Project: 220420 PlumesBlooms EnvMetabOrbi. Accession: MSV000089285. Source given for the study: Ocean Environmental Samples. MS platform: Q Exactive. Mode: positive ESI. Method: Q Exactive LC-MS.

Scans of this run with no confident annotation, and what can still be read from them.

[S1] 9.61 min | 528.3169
510.3587 54
257.1904 54 <C18H25O+>
239.1797 62 <C18H23+>
229.1954 45 <C17H25+>
215.1797 100 <C16H23+>
213.1640 35 <C16H21+>
173.1327 58 <C13H17+>
159.1171 55 <C12H15+>
145.1013 54 <C11H13+>
135.1170 39 <C10H15+>
133.1013 49 <C10H13+>
131.0857 63 <C10H11+>
121.1014 39 <C9H13+>
119.0857 46 <C9H11+>
105.0700 45 <C8H9+>
95.0857 39 <C7H11+>
93.0700 45 <C7H9+>
91.0543 39 <C7H7+>
Which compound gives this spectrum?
Ion formula probably C27H46NO9+.

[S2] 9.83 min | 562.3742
562.3748 95 <precursor>
473.3275 4 <C29H45O5+ loss of C3H7NO2>
159.1170 3
151.1119 5 <C10H15O+>
147.1171 4
135.1171 4
133.1012 5 <C10H13+>
132.1020 19 <C6H14NO2+>
131.0857 4
121.1013 3
119.0858 3
107.0857 4 <C8H11+>
105.0700 4
104.1071 100 <C5H14NO+>
95.0856 5 <C7H11+>
93.0701 5 <C7H9+>
91.0543 4 <C7H7+>
86.0967 4 <C5H12N+>
Identity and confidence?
Ion formula probably C32H52NO7+.

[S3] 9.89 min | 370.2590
353.1965 13
325.2012 79 <C18H29O5+ loss of C2H7N>
321.1700 27
297.1336 52
293.1751 41 <C17H25O4+ loss of C3H11NO>
279.1595 21
275.1645 100 <C17H23O3+ loss of C3H13NO2>
247.1697 16
247.1327 12
237.1121 18
221.1175 80
219.1019 14
193.1224 51 <C12H17O2+>
143.1070 13 <C8H15O2+>
117.0548 35 <C5H9O3+>
115.0392 34 <C5H7O3+>
95.0857 14 <C7H11+>
83.0858 14 <C6H11+>
Best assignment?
Ion formula probably C20H36NO5+.

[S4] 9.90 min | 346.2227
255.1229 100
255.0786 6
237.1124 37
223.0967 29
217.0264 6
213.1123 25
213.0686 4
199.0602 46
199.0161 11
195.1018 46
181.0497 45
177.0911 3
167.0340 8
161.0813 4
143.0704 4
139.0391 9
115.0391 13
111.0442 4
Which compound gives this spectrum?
Ion formula probably C17H32NO6+. This ion alone may not settle the call. Much of the strong signal is not assigned to this ion.

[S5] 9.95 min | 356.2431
356.2438 100 <precursor>
325.2014 8 <C18H29O5+ loss of CH5N>
311.1856 70 <C17H27O5+ loss of C2H7N>
293.1753 12 <C17H25O4+ loss of C2H9NO>
283.1907 6 <C16H27O4+ loss of C3H7NO>
279.1954 13 <C17H27O3+ loss of C2H7NO2>
275.1646 18 <C17H23O3+ loss of C2H11NO2>
265.1797 12 <C16H25O3+ loss of C3H9NO2>
265.1068 5
257.1542 5 <C17H21O2+ loss of C2H13NO3>
247.1698 8 <C16H23O2+>
229.1592 9 <C16H21O+>
191.1069 9 <C12H15O2+>
181.1225 5 <C11H17O2+>
149.0964 11 <C10H13O+>
119.0856 5 <C9H11+>
107.0857 4 <C8H11+>
95.0857 3 <C7H11+>
What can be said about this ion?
Likely formula C19H30O5 ([M+NH4]+, ion C19H34NO5+).

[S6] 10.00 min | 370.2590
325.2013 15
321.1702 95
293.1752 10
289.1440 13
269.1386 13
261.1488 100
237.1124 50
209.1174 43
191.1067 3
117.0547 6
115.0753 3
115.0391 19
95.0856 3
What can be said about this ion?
Likely formula C20H32O5 ([M+NH4]+, ion C20H36NO5+). Much of the strong signal is not assigned to this ion.

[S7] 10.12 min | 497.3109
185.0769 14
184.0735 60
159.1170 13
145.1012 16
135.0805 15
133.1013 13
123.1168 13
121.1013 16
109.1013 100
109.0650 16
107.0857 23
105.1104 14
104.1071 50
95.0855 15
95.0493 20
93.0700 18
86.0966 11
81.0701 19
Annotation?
Fragments with one fitting formula: 159.1170 C12H15+, 145.1012 C11H13+, 135.0805 C9H11O+, 133.1013 C10H13+, 123.1168 C9H15+, 121.1013 C9H13+, 109.1013 C8H13+, 109.0650 C7H9O+, 107.0857 C8H11+, 104.1071 C5H14NO+, 95.0855 C7H11+, 95.0493 C6H7O+, 93.0700 C7H9+, 86.0966 C5H12N+, 81.0701 C6H9+.

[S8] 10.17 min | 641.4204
641.4224 88 <precursor>
549.3577 82 <C35H49O5+ loss of C7H8>
221.1544 100 <C14H21O2+>
215.1434 47 <C15H19O+>
203.1433 76 <C14H19O+>
183.1171 45 <C14H15+>
171.1170 59 <C13H15+>
165.0913 71 <C10H13O2+>
159.1170 51 <C12H15+>
157.1014 72 <C12H13+>
149.0963 46 <C10H13O+>
145.1013 61 <C11H13+>
143.0857 47 <C11H11+>
133.1013 45 <C10H13+>
121.1013 71 <C9H13+>
119.0857 68 <C9H11+>
107.0856 58 <C8H11+>
105.0700 47 <C8H9+>
Annotation?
Composition C42H57O5+; not identified further. Likely class: Prenol lipids.
Candidates for C42H58O6 [M+H-H2O]+, with the chance of each: Fucoxanthin, CC(=O)OC1CC(C)(C)C(=C=CC(C)=CC=CC(C)=CC=CC=C(C)C=CC=C(C)C(=O)CC23OC2(C)CC(O)CC3(C)C)C(C)(O)C1 0.23; none of these 0.77

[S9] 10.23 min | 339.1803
283.1181 100 <C14H19O6+ loss of C4H8>
279.1965 4
251.0917 5 <C13H15O5+ loss of C5H12O>
223.0968 7 <C12H15O4+>
177.0911 3
167.0341 11 <C8H7O4+>
149.0963 11 <C10H13O+>
115.0392 5 <C5H7O3+>
Which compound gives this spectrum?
Likely formula C18H26O6 ([M+H]+, ion C18H27O6+).

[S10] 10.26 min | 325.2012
325.2032 5 <precursor>
293.1756 10 <C17H25O4+ loss of CH4O>
290.1836 7
279.1960 12 <C17H27O3+ loss of CH2O2>
269.1386 22 <C14H21O5+ loss of C4H8>
258.1573 9
237.1124 93 <C13H17O4+ loss of C5H12O>
230.1624 17
223.1331 33 <C13H19O3+>
213.0759 10 <C10H13O5+>
209.1174 100 <C12H17O3+>
195.0655 9 <C10H11O4+>
191.1069 10 <C12H15O2+>
181.0497 8 <C9H9O4+>
163.1119 5 <C11H15O+>
153.0548 9 <C8H9O3+>
149.0963 6 <C10H13O+>
115.0391 6 <C5H7O3+>
What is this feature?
Likely formula C18H28O5 ([M+H]+, ion C18H29O5+).

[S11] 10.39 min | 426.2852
409.2592 42 <C23H37O6+ loss of NH3>
363.2530 13 <C22H35O4+ loss of CH5NO2>
311.1858 17 <C17H27O5+>
293.1750 55 <C17H25O4+>
275.1644 100
265.1803 12 <C16H25O3+>
257.1539 27
247.1696 40 <C16H23O2+>
229.1591 58 <C16H21O+>
219.1018 12 <C13H15O3+>
215.1433 10 <C15H19O+>
201.1640 22 <C15H21+>
191.1069 13 <C12H15O2+>
149.0963 33 <C10H13O+>
121.1014 11 <C9H13+>
109.1013 10 <C8H13+>
107.0856 15 <C8H11+>
95.0856 9 <C7H11+>
Best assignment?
Likely formula C23H36O6 ([M+NH4]+, ion C23H40NO6+).

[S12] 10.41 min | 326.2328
309.2058 7 <C18H29O4+ loss of NH3>
291.1952 16 <C18H27O3+ loss of H2O + NH3>
277.1797 10 <C17H25O3+ loss of CH7NO>
259.1691 15 <C17H23O2+ loss of CH9NO2>
253.1433 43 <C14H21O4+ loss of C4H11N>
235.1328 5
231.1742 8 <C16H23O+ loss of C2H9NO3>
225.1119 8 <C12H17O4+>
221.1171 100
217.1586 8 <C15H21O+>
203.1064 23
193.1221 90 <C12H17O2+>
175.1116 6 <C12H15O+>
165.0909 28 <C10H13O2+>
165.0546 6 <C9H9O3+>
161.0960 28 <C11H13O+>
137.0596 9 <C8H9O2+>
83.0856 5 <C6H11+>
What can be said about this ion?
Likely formula C18H28O4 ([M+NH4]+, ion C18H32NO4+).

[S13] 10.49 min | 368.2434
351.2534 100
333.2428 34
295.1906 24 <C17H27O4+ loss of C3H7NO>
277.1800 13 <C17H25O3+ loss of C3H9NO2>
239.0917 36 <C12H15O5+>
235.2059 30 <C16H27O+>
219.1747 17 <C15H23O+>
207.0654 88
197.0810 13 <C10H13O4+>
193.1588 11 <C13H21O+>
165.0548 34 <C9H9O3+>
153.0912 52 <C9H13O2+>
141.0911 12 <C8H13O2+>
137.0962 35 <C9H13O+>
123.0441 14 <C7H7O2+>
121.1013 16 <C9H13+>
99.0442 19 <C5H7O2+>
97.0649 21 <C6H9O+>
Identity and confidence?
Ion formula probably C20H34NO5+. A better scan would help confirm this.

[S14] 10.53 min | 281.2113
281.2113 100 <precursor>
249.1851 73 <C16H25O2+ loss of CH4O>
225.1479 23 <C13H21O3+ loss of C4H8>
207.1745 25 <C14H23O+ loss of C3H6O2>
193.1225 25 <C12H17O2+ loss of C5H12O>
165.1275 20 <C11H17O+>
151.1117 30 <C10H15O+>
151.0284 87
150.0268 85
149.0235 59
147.1169 22 <C11H15+>
133.1013 31 <C10H13+>
123.0805 35 <C8H11O+>
121.1013 27 <C9H13+>
109.1013 30 <C8H13+>
107.0857 28 <C8H11+>
95.0856 46 <C7H11+>
81.0700 31 <C6H9+>
Annotation?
Ion formula probably C17H29O3+.

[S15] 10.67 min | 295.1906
295.1922 43 <precursor>
263.1655 65
235.1694 14 <C15H23O2+ loss of C2H4O2>
222.1207 25
221.1160 21
211.1321 15
193.1225 11 <C12H17O2+>
179.1067 100 <C11H15O2+>
137.0962 13 <C9H13O+>
133.1012 12 <C10H13+>
115.0392 30 <C5H7O3+>
113.0598 12 <C6H9O2+>
109.1014 18 <C8H13+>
107.0855 11 <C8H11+>
103.0755 20 <C5H11O2+>
95.0856 14 <C7H11+>
87.0440 20 <C4H7O2+>
81.0701 13 <C6H9+>
What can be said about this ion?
Composition C17H27O4+; not identified further. A better scan would help confirm this.
